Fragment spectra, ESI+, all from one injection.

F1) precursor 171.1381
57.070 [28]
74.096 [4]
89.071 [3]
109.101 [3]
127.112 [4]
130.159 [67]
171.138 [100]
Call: Tentative composition C10H19O2+. Elutes at 6.4 min.

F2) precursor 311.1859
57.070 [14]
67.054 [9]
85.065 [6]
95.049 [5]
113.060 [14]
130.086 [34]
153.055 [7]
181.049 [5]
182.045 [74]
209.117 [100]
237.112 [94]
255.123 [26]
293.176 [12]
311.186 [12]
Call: Likely formula C17H26O5 ([M+H]+, ion C17H27O5+). A better scan would help confirm this. Estimated probability 0.81. Elutes at 6.5 min.
Peak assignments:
  m/z 57.070 C4H9+
  m/z 67.054 C5H7+
  m/z 85.065 C5H9O+
  m/z 95.049 C6H7O+
  m/z 113.060 C6H9O2+
  m/z 153.055 C8H9O3+
  m/z 181.049 C9H9O4+
  m/z 209.117 C12H17O3+
  m/z 237.112 C13H17O4+
  m/z 255.123 C13H19O5+
  m/z 293.176 C17H25O4+
  m/z 311.186 precursor

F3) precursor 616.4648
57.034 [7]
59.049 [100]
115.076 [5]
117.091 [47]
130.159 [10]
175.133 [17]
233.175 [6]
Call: Likely PPG (10), CC(O)COC(C)COC(C)COC(C)COC(C)COC(C)COC(C)COC(C)COC(C)COC(C)CO (C30H62O11, [M+NH4]+). Estimated probability 0.81. Elutes at 6.5 min.
Peak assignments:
  m/z 57.034 C3H5O+
  m/z 59.049 C3H7O+
  m/z 115.076 C6H11O2+
  m/z 117.091 C6H13O2+
  m/z 175.133 C9H19O3+
  m/z 233.175 C12H25O4+
Possible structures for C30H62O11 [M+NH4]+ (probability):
  PPG (10), CC(O)COC(C)COC(C)COC(C)COC(C)COC(C)COC(C)COC(C)COC(C)COC(C)CO, p=0.81
  CC(O)COC(C)COC(C)COC(C)COC(C)COCC(C)OCC(C)OCC(C)OCC(C)OCC(C)O, p=0.06
  not listed, p=0.13

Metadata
Study organism: Cyanobacteria
Instrument: Q Exactive
Study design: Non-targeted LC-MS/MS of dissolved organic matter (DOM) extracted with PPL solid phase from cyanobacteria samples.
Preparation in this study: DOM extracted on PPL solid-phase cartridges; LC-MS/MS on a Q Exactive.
Material: dissolved organic matter PPL extract
Extract: PPL solid phase extraction
Dataset: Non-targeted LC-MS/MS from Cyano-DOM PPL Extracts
